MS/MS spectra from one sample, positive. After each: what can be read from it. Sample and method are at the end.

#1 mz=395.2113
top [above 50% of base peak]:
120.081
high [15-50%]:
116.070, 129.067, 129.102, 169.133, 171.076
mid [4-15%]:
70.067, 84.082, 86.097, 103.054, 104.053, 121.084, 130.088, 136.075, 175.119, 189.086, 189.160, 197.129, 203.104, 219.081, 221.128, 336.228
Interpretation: Small ions: 171.076 C7H11N2O3+, 120.081 C8H10N+, 116.070 C5H10NO2+, 103.054 C8H7+. Possible markers: 120.081 (phenylalanine immonium). Formula candidates: C19H31N4O3S+ 0.11. Observed at 188 s.

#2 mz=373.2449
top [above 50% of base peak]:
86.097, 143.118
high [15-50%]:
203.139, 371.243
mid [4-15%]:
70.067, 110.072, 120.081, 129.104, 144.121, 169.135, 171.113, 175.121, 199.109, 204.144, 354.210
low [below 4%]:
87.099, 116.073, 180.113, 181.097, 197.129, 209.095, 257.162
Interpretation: Likely formula C17H32N4O5 ([M+H]+, ion C17H33N4O5+). (p = 0.87). Observed at 199 s.
Annotated peaks: 86.097 = C5H12N+ | 110.072 = C5H8N3+ | 120.081 = C8H10N+ | 143.118 = C7H15N2O+ | 171.113 = C8H15N2O2+ | 199.109 = C9H15N2O3+ | 203.139 = C9H19N2O3+

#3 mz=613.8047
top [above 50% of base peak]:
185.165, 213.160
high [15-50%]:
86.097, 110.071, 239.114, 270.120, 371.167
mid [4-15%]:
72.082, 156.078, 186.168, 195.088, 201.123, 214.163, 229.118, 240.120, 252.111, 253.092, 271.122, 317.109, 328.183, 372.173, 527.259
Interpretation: Small ions: 110.071 C5H8N3+, 86.097 C5H12N+, 72.082 C4H10N+. Possible markers: 110.071 (histidine immonium), 86.097 (leucine or isoleucine immonium). Observed at 200 s.

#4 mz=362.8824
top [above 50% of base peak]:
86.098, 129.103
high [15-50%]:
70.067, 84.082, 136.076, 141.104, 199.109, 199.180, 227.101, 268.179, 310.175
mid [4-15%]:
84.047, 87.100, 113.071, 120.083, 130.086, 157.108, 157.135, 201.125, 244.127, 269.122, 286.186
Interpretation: Small ions: 157.108 C6H13N4O+, 136.076 C8H10NO+, 130.086 C6H12NO2+, 129.103 C6H13N2O+, 113.071 C5H9N2O+. Possible markers: 136.076 (tyrosine immonium). Observed at 194 s.

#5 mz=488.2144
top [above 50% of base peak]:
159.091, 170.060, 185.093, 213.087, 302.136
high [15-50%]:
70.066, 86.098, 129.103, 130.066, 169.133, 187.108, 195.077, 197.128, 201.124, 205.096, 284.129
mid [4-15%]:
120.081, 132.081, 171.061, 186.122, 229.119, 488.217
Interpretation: Small ions: 159.091 C10H11N2+, 132.081 C9H10N+, 130.066 C9H8N+, 129.103 C6H13N2O+, 120.081 C8H10N+. Possible markers: 159.091 (tryptophan immonium), 130.066 (indole methylene). Observed at 203 s.

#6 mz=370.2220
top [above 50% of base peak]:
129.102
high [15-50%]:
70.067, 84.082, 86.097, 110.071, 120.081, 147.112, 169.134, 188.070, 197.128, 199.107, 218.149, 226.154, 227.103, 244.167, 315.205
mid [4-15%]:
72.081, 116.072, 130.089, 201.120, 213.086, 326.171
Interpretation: Small ions: 169.134 C9H17N2O+, 120.081 C8H10N+, 110.071 C5H8N3+, 86.097 C5H12N+, 72.081 C4H10N+. Possible markers: 120.081 (phenylalanine immonium), 110.071 (histidine immonium), 86.097 (leucine or isoleucine immonium). Observed at 192 s.

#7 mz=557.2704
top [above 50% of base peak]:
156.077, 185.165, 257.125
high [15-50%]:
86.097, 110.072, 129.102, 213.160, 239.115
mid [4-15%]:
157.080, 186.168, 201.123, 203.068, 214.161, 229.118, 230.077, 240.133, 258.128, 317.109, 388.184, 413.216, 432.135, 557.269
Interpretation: Best ion formula, uncertain: C27H37N6O7+. Another ion of the same compound would help confirm this. (p = 0.62). Observed at 201 s.
Annotated peaks: 86.097 = C5H12N+ | 110.072 = C5H8N3+ | 129.102 = C6H13N2O+ | 156.077 = C6H10N3O2+ | 185.165 = C10H21N2O+ | 201.123 = C9H17N2O3+ | 203.068 = C8H7N6O+ | 213.160 = C11H21N2O2+ | 229.118 = C10H17N2O4+ | 230.077 = C8H12N3O5+ | 239.115 = C10H15N4O3+ | 257.125 = C10H17N4O4+ | 317.109 = C11H17N4O7+ | 388.184 = C15H26N5O7+ | 413.216 = C17H29N6O6+ | 557.269 = C27H37N6O7+ precursor

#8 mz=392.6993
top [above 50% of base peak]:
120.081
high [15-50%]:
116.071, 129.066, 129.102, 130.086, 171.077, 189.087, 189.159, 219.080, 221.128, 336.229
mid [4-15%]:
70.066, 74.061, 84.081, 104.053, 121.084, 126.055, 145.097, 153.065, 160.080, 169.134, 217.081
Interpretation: Small ions: 171.077 C7H11N2O3+, 169.134 C9H17N2O+, 145.097 C6H13N2O2+, 129.066 C5H9N2O2+, 126.055 C6H8NO2+, 120.081 C8H10N+, 116.071 C5H10NO2+, 84.081 C5H10N+. Possible markers: 120.081 (phenylalanine immonium). Observed at 187 s.

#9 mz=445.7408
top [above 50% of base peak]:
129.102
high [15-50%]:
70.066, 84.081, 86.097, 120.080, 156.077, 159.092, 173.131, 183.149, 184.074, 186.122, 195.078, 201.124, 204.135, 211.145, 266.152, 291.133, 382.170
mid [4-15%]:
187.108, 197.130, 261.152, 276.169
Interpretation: Small ions: 159.092 C10H11N2+, 86.097 C5H12N+, 84.081 C5H10N+, 70.066 C4H8N+. Possible markers: 159.092 (tryptophan immonium), 84.081 (lysine or pipecolate immonium), 70.066 (proline immonium). Observed at 205 s.

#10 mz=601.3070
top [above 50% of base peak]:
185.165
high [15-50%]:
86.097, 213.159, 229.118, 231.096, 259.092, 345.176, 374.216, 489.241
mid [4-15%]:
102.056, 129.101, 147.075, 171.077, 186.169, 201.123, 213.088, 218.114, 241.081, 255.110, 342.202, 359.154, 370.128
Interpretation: Small ions: 86.097 C5H12N+. Possible markers: 86.097 (leucine or isoleucine immonium). Observed at 200 s.

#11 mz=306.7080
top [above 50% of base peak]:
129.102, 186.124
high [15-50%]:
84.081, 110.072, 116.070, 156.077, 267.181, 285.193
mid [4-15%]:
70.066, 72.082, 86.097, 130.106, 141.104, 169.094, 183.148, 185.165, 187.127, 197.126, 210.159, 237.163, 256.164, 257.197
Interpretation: Small ions: 86.097 C5H12N+, 84.081 C5H10N+, 72.082 C4H10N+. Possible markers: 84.081 (lysine or pipecolate immonium). Observed at 193 s.

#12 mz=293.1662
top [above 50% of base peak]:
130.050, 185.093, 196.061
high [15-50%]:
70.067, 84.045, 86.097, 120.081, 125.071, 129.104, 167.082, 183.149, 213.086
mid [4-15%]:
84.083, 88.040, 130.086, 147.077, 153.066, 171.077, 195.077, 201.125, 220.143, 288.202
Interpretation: Small ions: 120.081 C8H10N+. Possible markers: 120.081 (phenylalanine immonium). Observed at 194 s.

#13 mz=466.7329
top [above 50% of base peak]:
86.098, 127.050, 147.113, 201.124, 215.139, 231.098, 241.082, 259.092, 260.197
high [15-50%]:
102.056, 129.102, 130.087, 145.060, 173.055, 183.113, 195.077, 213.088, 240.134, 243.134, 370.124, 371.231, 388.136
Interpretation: Small ions: 173.055 C6H9N2O4+, 147.113 C6H15N2O2+, 145.060 C5H9N2O3+, 130.087 C6H12NO2+, 129.102 C6H13N2O+, 127.050 C5H7N2O2+. Observed at 204 s.

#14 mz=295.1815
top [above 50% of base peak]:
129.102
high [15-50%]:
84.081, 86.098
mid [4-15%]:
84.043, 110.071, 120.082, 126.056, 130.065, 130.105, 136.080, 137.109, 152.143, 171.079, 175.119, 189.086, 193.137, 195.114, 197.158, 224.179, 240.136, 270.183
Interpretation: Small ions: 152.143 C10H18N+, 130.065 C9H8N+, 84.081 C5H10N+. Possible markers: 84.081 (lysine or pipecolate immonium). Observed at 189 s.

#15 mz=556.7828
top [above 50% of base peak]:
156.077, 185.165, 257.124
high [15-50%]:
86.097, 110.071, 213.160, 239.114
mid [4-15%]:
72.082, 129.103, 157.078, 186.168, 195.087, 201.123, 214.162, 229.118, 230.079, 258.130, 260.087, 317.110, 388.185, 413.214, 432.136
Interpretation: Small ions: 156.077 C6H10N3O2+, 129.103 C6H13N2O+, 110.071 C5H8N3+, 86.097 C5H12N+. Possible markers: 110.071 (histidine immonium), 86.097 (leucine or isoleucine immonium). Observed at 202 s.

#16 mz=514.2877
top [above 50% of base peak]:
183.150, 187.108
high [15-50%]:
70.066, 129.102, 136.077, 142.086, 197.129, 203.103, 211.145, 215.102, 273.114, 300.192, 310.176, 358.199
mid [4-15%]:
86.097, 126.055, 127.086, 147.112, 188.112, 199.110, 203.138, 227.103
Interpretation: Small ions: 142.086 C7H12NO2+, 86.097 C5H12N+. Observed at 196 s.

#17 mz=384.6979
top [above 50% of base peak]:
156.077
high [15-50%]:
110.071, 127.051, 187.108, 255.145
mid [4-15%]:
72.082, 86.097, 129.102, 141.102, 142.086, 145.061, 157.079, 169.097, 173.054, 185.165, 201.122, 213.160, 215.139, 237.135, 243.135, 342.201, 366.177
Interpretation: Small ions: 156.077 C6H10N3O2+, 145.061 C5H9N2O3+, 142.086 C7H12NO2+, 127.051 C5H7N2O2+, 110.071 C5H8N3+, 86.097 C5H12N+. Possible markers: 110.071 (histidine immonium). Observed at 188 s.

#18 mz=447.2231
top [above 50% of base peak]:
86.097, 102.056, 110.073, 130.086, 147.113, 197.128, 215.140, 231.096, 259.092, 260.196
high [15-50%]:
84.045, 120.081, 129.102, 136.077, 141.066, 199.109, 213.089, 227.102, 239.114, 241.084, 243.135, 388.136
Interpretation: Small ions: 147.113 C6H15N2O2+, 141.066 C6H9N2O2+, 130.086 C6H12NO2+, 129.102 C6H13N2O+, 120.081 C8H10N+, 102.056 C4H8NO2+, 86.097 C5H12N+. Possible markers: 120.081 (phenylalanine immonium), 86.097 (leucine or isoleucine immonium). Observed at 191 s.

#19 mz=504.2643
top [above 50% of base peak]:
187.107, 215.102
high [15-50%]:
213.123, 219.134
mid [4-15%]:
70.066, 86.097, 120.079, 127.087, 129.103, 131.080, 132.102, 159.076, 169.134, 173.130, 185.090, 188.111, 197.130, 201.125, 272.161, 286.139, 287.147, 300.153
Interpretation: Small ions: 169.134 C9H17N2O+, 132.102 C6H14NO2+, 127.087 C6H11N2O+, 86.097 C5H12N+, 70.066 C4H8N+. Observed at 197 s.

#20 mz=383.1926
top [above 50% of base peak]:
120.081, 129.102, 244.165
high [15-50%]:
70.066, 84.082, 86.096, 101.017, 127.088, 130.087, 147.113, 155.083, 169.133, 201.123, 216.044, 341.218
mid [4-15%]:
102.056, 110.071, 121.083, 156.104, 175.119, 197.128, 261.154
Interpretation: Best ion formula, uncertain: C17H27N4O6+. (p = 0.54). Observed at 191 s.
Annotated peaks: 70.066 = C4H8N+ | 86.096 = C5H12N+ | 102.056 = C4H8NO2+ | 110.071 = C5H8N3+ | 120.081 = C8H10N+ | 127.088 = C6H11N2O+ | 129.102 = C6H13N2O+ | 130.087 = C6H12NO2+ | 147.113 = C6H15N2O2+ | 169.133 = C9H17N2O+ | 175.119 = C6H15N4O2+ | 197.128 = C10H17N2O2+ | 244.165 = C11H22N3O3+

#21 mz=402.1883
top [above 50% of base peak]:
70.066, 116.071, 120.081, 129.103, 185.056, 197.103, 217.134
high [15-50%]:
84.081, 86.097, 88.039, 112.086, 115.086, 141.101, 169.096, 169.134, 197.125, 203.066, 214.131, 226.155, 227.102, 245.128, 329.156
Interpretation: Small ions: 169.134 C9H17N2O+, 129.103 C6H13N2O+, 120.081 C8H10N+, 116.071 C5H10NO2+, 115.086 C5H11N2O+, 88.039 C3H6NO2+, 86.097 C5H12N+, 84.081 C5H10N+. Possible markers: 120.081 (phenylalanine immonium), 86.097 (leucine or isoleucine immonium), 84.081 (lysine or pipecolate immonium). Observed at 199 s.

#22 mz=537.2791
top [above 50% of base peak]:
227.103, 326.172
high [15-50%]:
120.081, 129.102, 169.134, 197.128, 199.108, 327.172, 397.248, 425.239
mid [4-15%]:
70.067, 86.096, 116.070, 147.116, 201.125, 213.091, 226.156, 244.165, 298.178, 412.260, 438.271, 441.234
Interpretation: Small ions: 169.134 C9H17N2O+, 120.081 C8H10N+, 116.070 C5H10NO2+, 86.096 C5H12N+. Possible markers: 120.081 (phenylalanine immonium). Observed at 206 s.

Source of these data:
Source given for the study: food metagenome
Mass spectrometer: maXis
Extract: ethanol
Material: beef
Method: C18 reversed-phase UHPLC, maXis Impact, positive mode
Title: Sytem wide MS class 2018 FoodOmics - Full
